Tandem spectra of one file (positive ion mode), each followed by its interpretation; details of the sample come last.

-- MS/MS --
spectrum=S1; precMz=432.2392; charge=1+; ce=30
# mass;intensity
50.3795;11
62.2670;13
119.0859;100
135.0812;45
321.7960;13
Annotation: Ion formula C24H34NO6+; adduct and structure open. (p = 0.98). RT 5.8 min.
Assigned peaks: 119.0859 C9H11+ | 135.0812 C9H11O+

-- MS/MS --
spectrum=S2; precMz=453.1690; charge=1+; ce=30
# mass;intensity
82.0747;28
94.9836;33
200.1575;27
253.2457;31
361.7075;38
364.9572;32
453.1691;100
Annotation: Ion formula C24H30KO6+; adduct and structure open. Another ion of the same compound would help confirm this. RT 5.8 min.

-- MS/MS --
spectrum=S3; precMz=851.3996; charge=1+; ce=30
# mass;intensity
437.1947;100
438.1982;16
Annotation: Ion formula probably C48H60NaO12+. (p = 0.73). RT 5.9 min.
Assigned peaks: 437.1947 C24H30NaO6+

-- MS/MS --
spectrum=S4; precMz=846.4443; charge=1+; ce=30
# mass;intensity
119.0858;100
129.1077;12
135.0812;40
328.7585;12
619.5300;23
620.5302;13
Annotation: Ion formula probably C48H64NO12+. Another ion of the same compound would help confirm this. (p = 0.71). RT 5.9 min.
Assigned peaks: 119.0858 C9H11+ | 135.0812 C9H11O+

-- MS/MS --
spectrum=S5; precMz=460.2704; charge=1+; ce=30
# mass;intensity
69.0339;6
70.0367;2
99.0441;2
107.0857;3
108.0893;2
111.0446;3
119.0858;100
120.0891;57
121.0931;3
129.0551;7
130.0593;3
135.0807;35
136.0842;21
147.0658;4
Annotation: By mass alone: 135.0807 C9H11O+, 129.0551 C6H9O3+, 119.0858 C9H11+, 69.0339 C4H5O+. RT 5.9 min.

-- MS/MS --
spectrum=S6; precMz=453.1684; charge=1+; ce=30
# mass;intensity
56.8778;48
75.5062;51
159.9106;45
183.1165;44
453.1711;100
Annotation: Ion formula C24H30KO6+; adduct and structure open. Another ion of the same compound would help confirm this. RT 5.9 min.

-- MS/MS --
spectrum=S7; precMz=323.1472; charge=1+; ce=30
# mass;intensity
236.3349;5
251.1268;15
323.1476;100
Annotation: Ion formula C15H24NaO6+; adduct and structure open. This scan alone may not settle the call. (p = 0.93). RT 5.9 min.
Assigned peaks: 251.1268 C12H20NaO4+ (C3H4O2 lost) | 323.1476 precursor

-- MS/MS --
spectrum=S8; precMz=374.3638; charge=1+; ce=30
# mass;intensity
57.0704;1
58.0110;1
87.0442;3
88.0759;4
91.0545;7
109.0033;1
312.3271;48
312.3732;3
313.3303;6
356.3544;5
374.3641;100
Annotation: Tentatively 2-[hexadecyl-[2-(2-hydroxyethoxy)ethyl]amino]ethanol, CCCCCCCCCCCCCCCCN(CCO)CCOCCO or a related isomer (C22H47NO3, [M+H]+). Class: Organonitrogen compounds. (p = 0.68). RT 5.9 min.
Ranked candidates for C22H47NO3 [M+H]+: 0.68 2-[hexadecyl-[2-(2-hydroxyethoxy)ethyl]amino]ethanol, CCCCCCCCCCCCCCCCN(CCO)CCOCCO | 0.03 1-[bis(2-hydroxyethyl)amino]octadecan-2-ol, CCCCCCCCCCCCCCCCC(O)CN(CCO)CCO | 0.29 something else
Assigned peaks: 87.0442 C4H7O2+ | 88.0759 C4H10NO+ | 91.0545 C7H7+ | 312.3271 C20H42NO+ (C2H6O2 lost) | 374.3641 precursor

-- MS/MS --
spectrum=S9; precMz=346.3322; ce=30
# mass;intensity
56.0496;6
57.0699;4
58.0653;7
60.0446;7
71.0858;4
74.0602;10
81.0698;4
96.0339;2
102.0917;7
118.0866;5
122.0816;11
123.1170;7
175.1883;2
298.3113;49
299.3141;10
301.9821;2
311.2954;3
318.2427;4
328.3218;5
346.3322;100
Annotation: Tentatively N,N-bis(2-hydroxyethyl)hexadecan-1-amine oxide, CCCCCCCCCCCCCCCC[N+]([O-])(CCO)CCO or a related isomer (C20H43NO3, [M+H]+). Class: Organonitrogen compounds. (p = 0.58). RT 5.9 min.
Ranked candidates for C20H43NO3 [M+H]+: 0.58 N,N-bis(2-hydroxyethyl)hexadecan-1-amine oxide, CCCCCCCCCCCCCCCC[N+]([O-])(CCO)CCO | 0.42 something else
Assigned peaks: 56.0496 C3H6N+ | 57.0699 C4H9+ | 58.0653 C3H8N+ | 60.0446 C2H6NO+ | 71.0858 C5H11+ | 74.0602 C3H8NO+ | 81.0698 C6H9+ | 102.0917 C5H12NO+ | 118.0866 C5H12NO2+ | 122.0816 C4H12NO3+ | 123.1170 C9H15+ | 298.3113 C19H40NO+ (CH4O2 lost) | 311.2954 C20H39O2+ (H2O + NH3 lost) | 328.3218 C20H42NO2+ (H2O lost) | 346.3322 precursor

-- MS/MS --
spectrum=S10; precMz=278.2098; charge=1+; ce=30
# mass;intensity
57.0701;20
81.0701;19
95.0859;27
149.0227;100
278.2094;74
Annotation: Ion formula C15H29NNaO2+; adduct and structure open. Another ion of the same compound would help confirm this. RT 5.9 min.

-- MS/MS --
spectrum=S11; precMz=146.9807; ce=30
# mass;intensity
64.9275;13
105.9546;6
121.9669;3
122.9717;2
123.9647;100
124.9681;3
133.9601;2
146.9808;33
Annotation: Reads as magnesium adduct ion (MgC2H4N2O2Cl+). (p = 0.69). RT 5.9 min.

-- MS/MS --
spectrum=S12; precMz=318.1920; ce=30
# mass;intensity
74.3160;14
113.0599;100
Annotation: Ion formula probably C15H28NO6+. This scan alone may not settle the call. (p = 0.70). RT 5.9 min.
Ranked candidates for C15H24O6 [M+NH4]+: 0.16 2-[2-(2-prop-2-enoyloxypropoxy)propoxy]propyl prop-2-enoate, C=CC(=O)OCC(C)OCC(C)OCC(C)OC(=O)C=C | 0.84 something else
Assigned peaks: 113.0599 C6H9O2+

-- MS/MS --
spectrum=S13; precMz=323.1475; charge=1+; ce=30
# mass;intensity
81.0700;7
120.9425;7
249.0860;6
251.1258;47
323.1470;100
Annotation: Ion formula probably C15H24NaO6+. (p = 0.79). RT 5.9 min.
Ranked candidates for C15H24O6 [M+Na]+: 0.15 2-[2-(2-prop-2-enoyloxypropoxy)propoxy]propyl prop-2-enoate, C=CC(=O)OCC(C)OCC(C)OCC(C)OC(=O)C=C | 0.85 something else
Assigned peaks: 81.0700 C6H9+ | 251.1258 C12H20NaO4+ (C3H4O2 lost) | 323.1470 precursor

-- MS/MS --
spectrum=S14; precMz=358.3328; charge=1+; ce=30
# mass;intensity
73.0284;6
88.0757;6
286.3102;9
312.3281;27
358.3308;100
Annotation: Ion formula C21H44NO3+; adduct and structure open. RT 6.0 min.

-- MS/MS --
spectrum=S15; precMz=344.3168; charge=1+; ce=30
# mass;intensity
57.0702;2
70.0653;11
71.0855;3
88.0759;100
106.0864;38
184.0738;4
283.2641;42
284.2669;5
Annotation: Tentatively N,N-bis(2-hydroxyethyl)hexadecanamide, CCCCCCCCCCCCCCCC(=O)N(CCO)CCO or a related isomer (C20H41NO3, [M+H]+). Class: Fatty Acyls. (p = 0.66). RT 6.0 min.
Ranked candidates for C20H41NO3 [M+H]+: 0.66 N,N-bis(2-hydroxyethyl)hexadecanamide, CCCCCCCCCCCCCCCC(=O)N(CCO)CCO | 0.04 2-(2-hydroxyethylamino)ethyl hexadecanoate, CCCCCCCCCCCCCCCC(=O)OCCNCCO (in silico) | 0.30 something else
Assigned peaks: 70.0653 C4H8N+ | 88.0759 C4H10NO+ | 106.0864 C4H12NO2+ | 283.2641 C18H35O2+ (C2H7NO lost)

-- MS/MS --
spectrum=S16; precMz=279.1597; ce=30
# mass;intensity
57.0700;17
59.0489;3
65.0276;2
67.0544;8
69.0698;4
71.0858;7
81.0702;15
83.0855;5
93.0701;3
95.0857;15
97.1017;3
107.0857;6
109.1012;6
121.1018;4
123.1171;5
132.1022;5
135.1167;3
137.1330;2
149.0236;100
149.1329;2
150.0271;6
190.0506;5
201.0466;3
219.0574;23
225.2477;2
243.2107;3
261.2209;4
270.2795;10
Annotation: Tentatively Dibutyl phthalate, CCCCOC(=O)c1ccccc1C(=O)OCCCC or a related isomer (C16H22O4, [M+H]+). Class: Benzene and substituted derivatives. (p = 0.55). RT 6.0 min.
Ranked candidates for C16H22O4 [M+H]+: 0.10 Dibutyl phthalate, CCCCOC(=O)c1ccccc1C(=O)OCCCC | 0.90 something else
Assigned peaks: 57.0700 C4H9+ | 67.0544 C5H7+ | 71.0858 C5H11+ | 81.0702 C6H9+ | 83.0855 C6H11+ | 95.0857 C7H11+ | 107.0857 C8H11+ | 109.1012 C8H13+ | 123.1171 C9H15+ | 149.0236 C8H5O3+

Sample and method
Acquired on: Thermo Orbitrap Exploris 120
Material: sterilized milk culture
Treatment: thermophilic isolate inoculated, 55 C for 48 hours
Group: thermophile
Method: positive ion mode
Strain: isolate GR1
Sample: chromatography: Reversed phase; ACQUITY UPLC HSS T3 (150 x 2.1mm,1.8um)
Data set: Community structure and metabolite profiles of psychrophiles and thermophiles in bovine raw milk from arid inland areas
